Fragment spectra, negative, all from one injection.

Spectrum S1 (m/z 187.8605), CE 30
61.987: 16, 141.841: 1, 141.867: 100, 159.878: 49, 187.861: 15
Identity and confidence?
Reads as inorganic or metal-containing ion. Confidence 0.80. Observed at 721 s.

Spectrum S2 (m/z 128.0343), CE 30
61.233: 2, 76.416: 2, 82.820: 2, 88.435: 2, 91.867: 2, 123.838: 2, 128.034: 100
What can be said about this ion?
Ion formula C5H6NO3-; adduct and structure open. A better scan would help confirm this. Observed at 722 s.

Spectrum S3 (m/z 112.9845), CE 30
68.995: 100 = CF3- (loss of CO2), 77.222: 83
Which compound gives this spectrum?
Likely formula C2HF3O2 ([M-H]-, ion C2F3O2-). A better scan would help confirm this. Confidence 0.73. Observed at 725 s.
Possible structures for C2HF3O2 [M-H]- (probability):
- Trifluoroacetic acid, O=C(O)C(F)(F)F (0.36)
- 2,2-difluoro-2-hydroxyacetyl fluoride, O=C(F)C(O)(F)F (0.04)
- 3,3,4-trifluorodioxetane, FC1OOC1(F)F (0.03)
- something else (0.57)

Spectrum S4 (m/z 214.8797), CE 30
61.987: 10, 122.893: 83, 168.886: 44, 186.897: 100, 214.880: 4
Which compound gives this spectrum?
Reads as inorganic or metal-containing ion. Confidence 0.80. Observed at 725 s.

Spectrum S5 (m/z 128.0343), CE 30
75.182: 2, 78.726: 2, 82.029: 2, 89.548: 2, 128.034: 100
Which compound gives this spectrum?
Ion formula C5H6NO3-; adduct and structure open. A better scan would help confirm this. Observed at 726 s.

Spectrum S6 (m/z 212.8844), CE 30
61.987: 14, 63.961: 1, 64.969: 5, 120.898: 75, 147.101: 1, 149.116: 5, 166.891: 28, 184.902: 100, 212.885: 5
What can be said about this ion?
Reads as inorganic or metal-containing ion. Confidence 0.80. Observed at 727 s.

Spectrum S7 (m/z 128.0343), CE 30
68.903: 2, 82.029: 3 = C4H4NO- (loss of CH2O2), 128.034: 100 = C5H6NO3- (precursor)
Best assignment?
Ion formula probably C5H6NO3-. A better scan would help confirm this. Confidence 0.90. Observed at 730 s.

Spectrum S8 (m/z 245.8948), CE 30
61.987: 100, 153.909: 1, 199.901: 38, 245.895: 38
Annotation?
Reads as inorganic or metal-containing ion. A better scan would help confirm this. Confidence 0.78. Observed at 732 s.

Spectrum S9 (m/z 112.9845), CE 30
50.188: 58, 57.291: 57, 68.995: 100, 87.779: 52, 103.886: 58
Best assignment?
Ion formula probably C2F3O2-. A better scan would help confirm this. Some main peaks are unassigned, so the spectrum may be mixed. Observed at 735 s.

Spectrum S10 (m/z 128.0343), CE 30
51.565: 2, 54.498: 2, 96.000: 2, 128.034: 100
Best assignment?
Ion formula probably C5H6NO3-. A better scan would help confirm this. Observed at 737 s.

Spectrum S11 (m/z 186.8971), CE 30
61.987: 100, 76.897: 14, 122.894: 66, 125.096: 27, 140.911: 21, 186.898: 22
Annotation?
Reads as inorganic or metal-containing ion. Confidence 0.80. Observed at 738 s.

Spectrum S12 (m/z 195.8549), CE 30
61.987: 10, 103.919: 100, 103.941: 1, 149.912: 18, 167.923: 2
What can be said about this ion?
Reads as inorganic or metal-containing ion. Confidence 0.80. The spectrum may be mixed. Observed at 739 s.

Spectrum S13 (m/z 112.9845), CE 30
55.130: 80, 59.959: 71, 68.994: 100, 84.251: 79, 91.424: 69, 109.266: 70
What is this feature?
Ion formula probably C2F3O2-. A better scan would help confirm this. Some main peaks are unassigned, so the spectrum may be mixed. Observed at 739 s.

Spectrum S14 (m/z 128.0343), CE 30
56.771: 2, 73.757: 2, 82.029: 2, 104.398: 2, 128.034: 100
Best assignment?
Ion formula C5H6NO3-; adduct and structure open. A better scan would help confirm this. Observed at 741 s.

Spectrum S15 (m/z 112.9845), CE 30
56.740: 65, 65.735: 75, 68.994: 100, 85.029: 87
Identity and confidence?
Ion formula C2F3O2-; adduct and structure open. A better scan would help confirm this. Some main peaks are unassigned, so the spectrum may be mixed. Observed at 743 s.

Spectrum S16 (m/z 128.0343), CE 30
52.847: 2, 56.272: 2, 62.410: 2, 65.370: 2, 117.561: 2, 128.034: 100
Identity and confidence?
Ion formula probably C5H6NO3-. A better scan would help confirm this. Observed at 744 s.

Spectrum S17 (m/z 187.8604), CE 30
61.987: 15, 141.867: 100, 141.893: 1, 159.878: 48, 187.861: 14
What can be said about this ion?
Reads as inorganic or metal-containing ion. Confidence 0.80. Observed at 745 s.

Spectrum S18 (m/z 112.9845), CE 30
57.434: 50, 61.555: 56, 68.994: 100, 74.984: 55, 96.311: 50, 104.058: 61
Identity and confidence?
Ion formula C2F3O2-; adduct and structure open. A better scan would help confirm this. Some main peaks are unassigned, so the spectrum may be mixed. Observed at 751 s.

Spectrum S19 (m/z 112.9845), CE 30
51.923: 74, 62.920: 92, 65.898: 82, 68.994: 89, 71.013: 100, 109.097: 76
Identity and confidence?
Ion formula C2F3O2-; adduct and structure open. A better scan would help confirm this. Some main peaks are unassigned, so the spectrum may be mixed. Observed at 754 s.

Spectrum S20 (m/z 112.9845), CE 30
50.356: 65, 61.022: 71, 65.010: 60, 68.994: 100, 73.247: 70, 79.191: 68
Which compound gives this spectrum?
Ion formula C2F3O2-; adduct and structure open. A better scan would help confirm this. Some main peaks are unassigned, so the spectrum may be mixed. Observed at 758 s.

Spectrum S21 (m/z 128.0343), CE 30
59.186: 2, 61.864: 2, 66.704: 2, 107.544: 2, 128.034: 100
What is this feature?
Ion formula probably C5H6NO3-. A better scan would help confirm this. Observed at 765 s.

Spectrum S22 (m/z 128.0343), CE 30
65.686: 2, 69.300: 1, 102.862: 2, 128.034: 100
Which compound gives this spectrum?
Ion formula probably C5H6NO3-. A better scan would help confirm this. Observed at 769 s.

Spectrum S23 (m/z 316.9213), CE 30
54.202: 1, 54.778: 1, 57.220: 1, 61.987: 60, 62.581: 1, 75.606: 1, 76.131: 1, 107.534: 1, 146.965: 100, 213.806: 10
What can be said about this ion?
Probably not a sample metabolite as such: salt cluster ion, N4O12Na3-. Confidence 0.87. Observed at 769 s.

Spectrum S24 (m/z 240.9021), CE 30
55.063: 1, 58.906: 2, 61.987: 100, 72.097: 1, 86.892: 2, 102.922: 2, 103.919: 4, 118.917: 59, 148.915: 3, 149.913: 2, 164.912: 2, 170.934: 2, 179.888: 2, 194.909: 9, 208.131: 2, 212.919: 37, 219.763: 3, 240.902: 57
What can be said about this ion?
Reads as inorganic or metal-containing ion. Confidence 0.80. Observed at 770 s.

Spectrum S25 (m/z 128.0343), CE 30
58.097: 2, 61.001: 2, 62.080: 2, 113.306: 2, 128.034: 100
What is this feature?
Ion formula probably C5H6NO3-. A better scan would help confirm this. Observed at 772 s.

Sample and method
Source: Arabidopsis thaliana
Acquired on: Thermo Q Exactive HF hybrid Orbitrap
Material: plant tissue
Method: HILIC amide, negative mode
Data set: Arabidopsis Nit1 knockout metabolomics
Repository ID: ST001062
